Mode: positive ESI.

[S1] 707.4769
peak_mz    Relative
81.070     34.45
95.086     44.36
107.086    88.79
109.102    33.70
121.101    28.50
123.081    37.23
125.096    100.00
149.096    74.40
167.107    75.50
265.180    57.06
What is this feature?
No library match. No confident formula. Small ions: 149.096 C10H13O+, 125.096 C8H13O+, 123.081 C8H11O+, 121.101 C9H13+, 109.102 C8H13+, 107.086 C8H11+, 95.086 C7H11+, 81.070 C6H9+. tR 13.7 min.

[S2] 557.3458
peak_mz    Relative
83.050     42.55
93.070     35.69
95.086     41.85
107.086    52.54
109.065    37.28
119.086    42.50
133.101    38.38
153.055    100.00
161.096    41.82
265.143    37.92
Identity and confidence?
Ion C33H49O7+, likely [M+H]+ of C33H48O7; structure open. Estimated probability 0.79. tR 13.0 min.
Fragment ions: m/z 265.143 C15H21O4+ | m/z 161.096 C11H13O+ | m/z 153.055 C8H9O3+ | m/z 133.101 C10H13+ | m/z 119.086 C9H11+ | m/z 109.065 C7H9O+ | m/z 107.086 C8H11+ | m/z 95.086 C7H11+ | m/z 93.070 C7H9+ | m/z 83.050 C5H7O+
Ranked candidates for C33H48O7 [M+H]+: Kazusamycin, CCC(C=CC1OC(=O)C=CC1C)=CC(C)CC=CC(C)=CC(CO)C(=O)C(C)C(O)C(C)CC(C)=CC(=O)O: 0.10 | not listed: 0.90

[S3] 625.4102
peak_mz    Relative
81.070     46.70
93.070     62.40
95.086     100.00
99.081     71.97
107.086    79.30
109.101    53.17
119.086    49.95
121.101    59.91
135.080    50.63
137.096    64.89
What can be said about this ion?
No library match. Formula candidates: C38H57O7+, score 0.80. If right, neutral C38H56O7, [M+H]+. Under C38H57O7+: main product ions: 137.096 C9H13O+, 135.080 C9H11O+, 121.101 C9H13+, 119.086 C9H11+, 109.101 C8H13+, 107.086 C8H11+, 99.081 C6H11O+, 95.086 C7H11+, 93.070 C7H9+, 81.070 C6H9+. tR 12.5 min.

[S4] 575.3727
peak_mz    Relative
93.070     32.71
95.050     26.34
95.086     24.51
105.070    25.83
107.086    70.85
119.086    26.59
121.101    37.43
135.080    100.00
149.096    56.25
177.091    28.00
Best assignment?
Ion formula probably C37H51O5+. Estimated probability 0.79. tR 12.6 min.
Fragment ions: m/z 177.091 C11H13O2+ | m/z 149.096 C10H13O+ | m/z 135.080 C9H11O+ | m/z 121.101 C9H13+ | m/z 119.086 C9H11+ | m/z 107.086 C8H11+ | m/z 105.070 C8H9+ | m/z 95.086 C7H11+ | m/z 95.050 C6H7O+ | m/z 93.070 C7H9+

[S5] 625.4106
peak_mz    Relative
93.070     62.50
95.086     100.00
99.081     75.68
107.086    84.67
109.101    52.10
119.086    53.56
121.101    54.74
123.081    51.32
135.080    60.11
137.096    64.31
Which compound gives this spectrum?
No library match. Formula candidates: C38H57O7+, score 0.41. Small ions: 137.096 C9H13O+, 135.080 C9H11O+, 123.081 C8H11O+, 121.101 C9H13+, 119.086 C9H11+, 109.101 C8H13+, 107.086 C8H11+, 99.081 C6H11O+, 95.086 C7H11+, 93.070 C7H9+. tR 12.8 min.

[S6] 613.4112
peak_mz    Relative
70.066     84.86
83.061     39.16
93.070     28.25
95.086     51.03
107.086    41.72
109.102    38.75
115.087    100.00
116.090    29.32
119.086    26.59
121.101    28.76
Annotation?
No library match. No confident formula. Small ions: 121.101 C9H13+, 119.086 C9H11+, 115.087 C5H11N2O+, 109.102 C8H13+, 107.086 C8H11+, 95.086 C7H11+, 93.070 C7H9+, 83.061 C4H7N2+. tR 13.6 min.

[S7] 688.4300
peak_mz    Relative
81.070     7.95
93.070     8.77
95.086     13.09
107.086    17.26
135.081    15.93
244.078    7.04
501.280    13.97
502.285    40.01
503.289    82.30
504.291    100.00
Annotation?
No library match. No confident formula. Small ions: 135.081 C9H11O+, 107.086 C8H11+, 95.086 C7H11+, 93.070 C7H9+, 81.070 C6H9+. tR 13.5 min.

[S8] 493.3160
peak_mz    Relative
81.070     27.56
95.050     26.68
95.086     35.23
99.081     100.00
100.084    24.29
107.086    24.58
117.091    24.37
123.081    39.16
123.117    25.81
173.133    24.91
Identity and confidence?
Ion formula probably C28H45O7+. Estimated probability 0.82. tR 12.7 min.
Fragment ions: m/z 173.133 C13H17+ | m/z 123.117 C9H15+ | m/z 123.081 C8H11O+ | m/z 117.091 C6H13O2+ | m/z 107.086 C8H11+ | m/z 99.081 C6H11O+ | m/z 95.086 C7H11+ | m/z 95.050 C6H7O+ | m/z 81.070 C6H9+

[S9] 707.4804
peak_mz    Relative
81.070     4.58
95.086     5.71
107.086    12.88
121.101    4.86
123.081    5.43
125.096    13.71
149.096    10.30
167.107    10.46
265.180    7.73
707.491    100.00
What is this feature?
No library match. Formula candidates: C44H68O5P+, score 0.11. Small ions: 149.096 C10H13O+, 125.096 C8H13O+, 123.081 C8H11O+, 121.101 C9H13+, 107.086 C8H11+, 95.086 C7H11+, 81.070 C6H9+. tR 13.7 min.

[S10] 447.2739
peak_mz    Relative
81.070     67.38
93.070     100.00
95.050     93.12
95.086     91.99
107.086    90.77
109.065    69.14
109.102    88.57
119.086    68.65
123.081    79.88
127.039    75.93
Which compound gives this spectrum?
Ion formula probably C26H39O6+. Estimated probability 0.86. tR 13.3 min.
Fragment ions: m/z 127.039 C6H7O3+ | m/z 123.081 C8H11O+ | m/z 119.086 C9H11+ | m/z 109.102 C8H13+ | m/z 109.065 C7H9O+ | m/z 107.086 C8H11+ | m/z 95.086 C7H11+ | m/z 95.050 C6H7O+ | m/z 93.070 C7H9+ | m/z 81.070 C6H9+

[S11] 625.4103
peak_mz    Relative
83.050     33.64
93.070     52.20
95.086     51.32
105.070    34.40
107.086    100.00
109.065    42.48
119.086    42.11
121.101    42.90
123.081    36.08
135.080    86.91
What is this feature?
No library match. Formula candidates: C38H57O7+, score 0.75. If right, neutral C38H56O7, [M+H]+. Under C38H57O7+: peaks explained: 135.080 C9H11O+, 123.081 C8H11O+, 121.101 C9H13+, 119.086 C9H11+, 109.065 C7H9O+, 107.086 C8H11+, 105.070 C8H9+, 95.086 C7H11+, 93.070 C7H9+, 83.050 C5H7O+. tR 12.4 min.

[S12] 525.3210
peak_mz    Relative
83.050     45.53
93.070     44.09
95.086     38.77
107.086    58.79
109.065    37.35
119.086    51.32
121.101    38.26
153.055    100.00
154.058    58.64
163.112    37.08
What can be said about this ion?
Ion formula probably C32H45O6+. Estimated probability 0.61. tR 12.9 min.
Fragment ions: m/z 163.112 C11H15O+ | m/z 153.055 C8H9O3+ | m/z 121.101 C9H13+ | m/z 119.086 C9H11+ | m/z 109.065 C7H9O+ | m/z 107.086 C8H11+ | m/z 95.086 C7H11+ | m/z 93.070 C7H9+ | m/z 83.050 C5H7O+

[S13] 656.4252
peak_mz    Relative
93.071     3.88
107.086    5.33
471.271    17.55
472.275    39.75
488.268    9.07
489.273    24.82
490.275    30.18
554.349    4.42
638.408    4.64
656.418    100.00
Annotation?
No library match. No confident formula. Small ions: 107.086 C8H11+. tR 13.7 min.

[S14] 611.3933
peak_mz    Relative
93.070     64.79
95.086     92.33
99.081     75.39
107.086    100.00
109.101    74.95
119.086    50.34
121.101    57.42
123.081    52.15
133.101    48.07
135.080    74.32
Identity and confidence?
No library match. Formula candidates: C37H55O7+, score 0.42. Small ions: 135.080 C9H11O+, 133.101 C10H13+, 123.081 C8H11O+, 121.101 C9H13+, 119.086 C9H11+, 109.101 C8H13+, 107.086 C8H11+, 99.081 C6H11O+, 95.086 C7H11+, 93.070 C7H9+. tR 12.5 min.

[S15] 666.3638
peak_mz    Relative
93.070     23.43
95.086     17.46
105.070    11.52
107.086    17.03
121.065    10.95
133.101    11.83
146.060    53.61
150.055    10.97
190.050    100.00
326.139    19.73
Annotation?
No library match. Formula candidates: C38H52NO9+, score 0.62. If right, neutral C38H51NO9, [M+H]+. Under C38H52NO9+: assigned ions: 326.139 C19H20NO4+, 190.050 C10H8NO3+, 150.055 C8H8NO2+, 146.060 C9H8NO+, 133.101 C10H13+, 121.065 C8H9O+, 107.086 C8H11+, 105.070 C8H9+, 95.086 C7H11+, 93.070 C7H9+. tR 12.9 min.

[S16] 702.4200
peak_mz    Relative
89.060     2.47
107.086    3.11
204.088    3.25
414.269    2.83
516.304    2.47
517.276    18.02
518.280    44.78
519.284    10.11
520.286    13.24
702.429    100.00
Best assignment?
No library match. No confident formula. Small ions: 107.086 C8H11+, 89.060 C4H9O2+. tR 13.3 min.

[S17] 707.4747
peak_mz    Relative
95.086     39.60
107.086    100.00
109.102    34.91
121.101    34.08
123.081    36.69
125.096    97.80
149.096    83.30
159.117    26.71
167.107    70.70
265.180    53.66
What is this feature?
Ion formula C40H67O10+; adduct and structure open. Estimated probability 0.93. tR 13.7 min.
Fragment ions: m/z 265.180 C16H25O3+ | m/z 167.107 C10H15O2+ | m/z 159.117 C12H15+ | m/z 149.096 C10H13O+ | m/z 125.096 C8H13O+ | m/z 123.081 C8H11O+ | m/z 121.101 C9H13+ | m/z 109.102 C8H13+ | m/z 107.086 C8H11+ | m/z 95.086 C7H11+
Ranked candidates: Nigericin, COC1CC(CC2CCC(C)C(C(C)C(=O)O)O2)OC2(OC(C)(C3CCC(C)(C4OC(C5OC(O)(CO)C(C)CC5C)CC4C)O3)CC2C)C1C as [M+H-H2O]+: 0.30 | COC1CC(CC2CCC(C)C(C(C)C(=O)O)O2)OC2(OC(C)(C3CCC(C)(C4OC(C5OC(C=O)C(C)CC5C)CC4C)O3)CC2C)C1C as [M+H]+: 0.14 | Abierixin, COC1CC(CC(O)CCC(C)C=C(C)C(=O)O)OC2(OC(C)(C3CCC(C)(C4OC(C5OC(O)(CO)C(C)CC5C)CC4C)O3)CC2C)C1C as [M+H-H2O]+: 0.05 | not listed: 0.51

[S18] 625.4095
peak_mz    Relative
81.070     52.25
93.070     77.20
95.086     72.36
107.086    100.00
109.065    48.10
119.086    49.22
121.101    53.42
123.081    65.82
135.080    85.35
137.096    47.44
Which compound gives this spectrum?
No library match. Formula candidates: C38H57O7+, score 0.81. If right, neutral C38H56O7, [M+H]+. Under C38H57O7+: peaks explained: 137.096 C9H13O+, 135.080 C9H11O+, 123.081 C8H11O+, 121.101 C9H13+, 119.086 C9H11+, 109.065 C7H9O+, 107.086 C8H11+, 95.086 C7H11+, 93.070 C7H9+, 81.070 C6H9+. tR 12.6 min.

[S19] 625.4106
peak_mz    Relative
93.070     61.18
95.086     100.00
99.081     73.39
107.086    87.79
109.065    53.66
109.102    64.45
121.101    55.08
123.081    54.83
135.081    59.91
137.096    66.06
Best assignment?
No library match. Formula candidates: C38H57O7+, score 0.63. If right, neutral C38H56O7, [M+H]+. Under C38H57O7+: assigned ions: 137.096 C9H13O+, 135.081 C9H11O+, 123.081 C8H11O+, 121.101 C9H13+, 109.102 C8H13+, 109.065 C7H9O+, 107.086 C8H11+, 99.081 C6H11O+, 95.086 C7H11+, 93.070 C7H9+. tR 12.8 min.

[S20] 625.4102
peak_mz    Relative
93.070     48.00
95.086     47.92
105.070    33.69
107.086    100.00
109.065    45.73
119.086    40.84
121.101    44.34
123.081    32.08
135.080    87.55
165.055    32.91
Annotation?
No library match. Formula candidates: C38H57O7+, score 0.80. If right, neutral C38H56O7, [M+H]+. Under C38H57O7+: peaks explained: 165.055 C9H9O3+, 135.080 C9H11O+, 123.081 C8H11O+, 121.101 C9H13+, 119.086 C9H11+, 109.065 C7H9O+, 107.086 C8H11+, 105.070 C8H9+, 95.086 C7H11+, 93.070 C7H9+. tR 12.4 min.

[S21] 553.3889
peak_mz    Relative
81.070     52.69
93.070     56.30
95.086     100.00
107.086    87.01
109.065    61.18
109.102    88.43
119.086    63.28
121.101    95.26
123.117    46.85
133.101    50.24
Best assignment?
Ion formula probably C35H53O5+. Estimated probability 0.82. tR 13.3 min.
Fragment ions: m/z 133.101 C10H13+ | m/z 123.117 C9H15+ | m/z 121.101 C9H13+ | m/z 119.086 C9H11+ | m/z 109.102 C8H13+ | m/z 109.065 C7H9O+ | m/z 107.086 C8H11+ | m/z 95.086 C7H11+ | m/z 93.070 C7H9+ | m/z 81.070 C6H9+

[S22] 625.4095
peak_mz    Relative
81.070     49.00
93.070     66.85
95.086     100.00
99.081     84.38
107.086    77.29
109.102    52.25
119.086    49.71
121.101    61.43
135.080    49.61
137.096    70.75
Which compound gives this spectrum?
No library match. Formula candidates: C38H57O7+, score 0.81. If right, neutral C38H56O7, [M+H]+. Under C38H57O7+: fragments: 137.096 C9H13O+, 135.080 C9H11O+, 121.101 C9H13+, 119.086 C9H11+, 109.102 C8H13+, 107.086 C8H11+, 99.081 C6H11O+, 95.086 C7H11+, 93.070 C7H9+, 81.070 C6H9+. tR 12.5 min.

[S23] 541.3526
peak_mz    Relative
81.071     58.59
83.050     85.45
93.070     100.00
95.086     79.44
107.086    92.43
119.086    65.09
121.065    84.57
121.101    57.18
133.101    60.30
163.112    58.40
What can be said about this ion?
Ion C33H49O6+, likely [M+H]+ of C33H48O6; structure open. Estimated probability 0.73. tR 13.1 min.
Fragment ions: m/z 163.112 C11H15O+ | m/z 133.101 C10H13+ | m/z 121.101 C9H13+ | m/z 121.065 C8H9O+ | m/z 119.086 C9H11+ | m/z 107.086 C8H11+ | m/z 95.086 C7H11+ | m/z 93.070 C7H9+ | m/z 83.050 C5H7O+ | m/z 81.071 C6H9+
Ranked candidates for C33H48O6 [M+H]+: Leptomycin, CCC(C=CC1OC(=O)C=CC1C)=CC(C)CC=CC(C)=CC(C)C(=O)C(C)C(O)C(C)CC(C)=CC(=O)O: 0.19 | not listed: 0.81

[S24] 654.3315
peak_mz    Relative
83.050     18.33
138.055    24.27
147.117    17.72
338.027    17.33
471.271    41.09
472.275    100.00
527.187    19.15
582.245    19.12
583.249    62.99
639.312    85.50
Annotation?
Ion formula probably C33H54NO8P2+. This scan alone may not settle the call. Estimated probability 0.76. tR 13.6 min.
Fragment ions: m/z 472.275 C24H44NO4P2+ loss of C9H10O4 | m/z 338.027 C18H12O3P2+• | m/z 147.117 C11H15+ | m/z 83.050 C5H7O+

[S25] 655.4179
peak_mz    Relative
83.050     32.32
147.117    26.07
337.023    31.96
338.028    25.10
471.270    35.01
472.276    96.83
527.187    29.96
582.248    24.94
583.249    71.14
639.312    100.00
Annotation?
Ion formula probably C37H60NaO8+. This scan alone may not settle the call. tR 13.5 min.

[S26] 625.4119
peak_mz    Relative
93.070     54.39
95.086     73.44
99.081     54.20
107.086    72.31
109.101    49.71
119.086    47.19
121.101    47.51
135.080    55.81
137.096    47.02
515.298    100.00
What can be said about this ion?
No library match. No confident formula. Small ions: 137.096 C9H13O+, 135.080 C9H11O+, 121.101 C9H13+, 119.086 C9H11+, 109.101 C8H13+, 107.086 C8H11+, 99.081 C6H11O+, 95.086 C7H11+, 93.070 C7H9+. tR 12.8 min.

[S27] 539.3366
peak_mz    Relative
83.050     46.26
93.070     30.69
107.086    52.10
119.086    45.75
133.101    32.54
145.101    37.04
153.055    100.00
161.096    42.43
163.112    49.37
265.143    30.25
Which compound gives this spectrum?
Ion formula probably C33H47O6+. This scan alone may not settle the call. Estimated probability 0.77. tR 13.0 min.
Fragment ions: m/z 265.143 C15H21O4+ | m/z 163.112 C11H15O+ | m/z 161.096 C11H13O+ | m/z 153.055 C8H9O3+ | m/z 145.101 C11H13+ | m/z 133.101 C10H13+ | m/z 119.086 C9H11+ | m/z 107.086 C8H11+ | m/z 93.070 C7H9+ | m/z 83.050 C5H7O+

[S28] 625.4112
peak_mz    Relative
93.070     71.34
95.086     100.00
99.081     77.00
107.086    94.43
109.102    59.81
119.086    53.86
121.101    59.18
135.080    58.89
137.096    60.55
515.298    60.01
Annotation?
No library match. Formula candidates: C38H57O7+, score 0.17. Small ions: 137.096 C9H13O+, 135.080 C9H11O+, 121.101 C9H13+, 119.086 C9H11+, 109.102 C8H13+, 107.086 C8H11+, 99.081 C6H11O+, 95.086 C7H11+, 93.070 C7H9+. tR 12.8 min.

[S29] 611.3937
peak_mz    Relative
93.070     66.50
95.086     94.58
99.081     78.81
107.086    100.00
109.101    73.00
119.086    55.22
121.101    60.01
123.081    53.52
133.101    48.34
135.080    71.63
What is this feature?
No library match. Formula candidates: C37H55O7+, score 0.75. If right, neutral C37H54O7, [M+H]+. Under C37H55O7+: peaks explained: 135.080 C9H11O+, 133.101 C10H13+, 123.081 C8H11O+, 121.101 C9H13+, 119.086 C9H11+, 109.101 C8H13+, 107.086 C8H11+, 99.081 C6H11O+, 95.086 C7H11+, 93.070 C7H9+. tR 12.5 min.

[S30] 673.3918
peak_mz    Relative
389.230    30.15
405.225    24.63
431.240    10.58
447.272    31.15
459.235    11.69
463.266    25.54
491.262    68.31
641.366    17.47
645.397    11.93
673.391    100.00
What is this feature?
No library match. Formula candidates: C36H58NaO10+, score 0.27. Precursor loses CO to 645.397, CH4O to 641.366. tR 13.4 min.

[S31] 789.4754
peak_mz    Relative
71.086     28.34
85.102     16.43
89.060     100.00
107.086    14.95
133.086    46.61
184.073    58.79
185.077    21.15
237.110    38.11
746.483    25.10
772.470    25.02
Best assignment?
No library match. No confident formula. Small ions: 133.086 C6H13O3+, 107.086 C8H11+, 89.060 C4H9O2+, 85.102 C6H13+. tR 13.6 min.

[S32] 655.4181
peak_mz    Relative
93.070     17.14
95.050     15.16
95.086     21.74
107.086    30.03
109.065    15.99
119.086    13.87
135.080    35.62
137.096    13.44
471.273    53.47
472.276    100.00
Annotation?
Ion C37H60NaO8+, likely [M+Na]+ of C37H60O8; structure open. Estimated probability 0.76. tR 13.1 min.
Fragment ions: m/z 471.273 C26H40NaO6+ loss of C11H20O2 | m/z 137.096 C9H13O+ | m/z 135.080 C9H11O+ | m/z 119.086 C9H11+ | m/z 109.065 C7H9O+ | m/z 107.086 C8H11+ | m/z 95.086 C7H11+ | m/z 95.050 C6H7O+ | m/z 93.070 C7H9+

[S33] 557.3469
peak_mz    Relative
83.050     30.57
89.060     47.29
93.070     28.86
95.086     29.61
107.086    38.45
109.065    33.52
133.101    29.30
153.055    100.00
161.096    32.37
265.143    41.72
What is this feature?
Ion formula C33H49O7+; adduct and structure open. This scan alone may not settle the call. Estimated probability 0.96. tR 13.3 min.
Fragment ions: m/z 265.143 C15H21O4+ | m/z 161.096 C11H13O+ | m/z 153.055 C8H9O3+ | m/z 133.101 C10H13+ | m/z 109.065 C7H9O+ | m/z 107.086 C8H11+ | m/z 95.086 C7H11+ | m/z 93.070 C7H9+ | m/z 83.050 C5H7O+

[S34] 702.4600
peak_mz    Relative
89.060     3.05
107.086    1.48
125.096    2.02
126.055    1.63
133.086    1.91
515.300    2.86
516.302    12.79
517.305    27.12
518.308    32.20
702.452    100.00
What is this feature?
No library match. No confident formula. Small ions: 133.086 C6H13O3+, 126.055 C6H8NO2+, 125.096 C8H13O+, 89.060 C4H9O2+. tR 13.4 min.

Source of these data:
Source: Streptomyces scabies
MS platform: Q Exactive
Sample metadata: medium: YMS; extract: methanol; genotype: knockout
Data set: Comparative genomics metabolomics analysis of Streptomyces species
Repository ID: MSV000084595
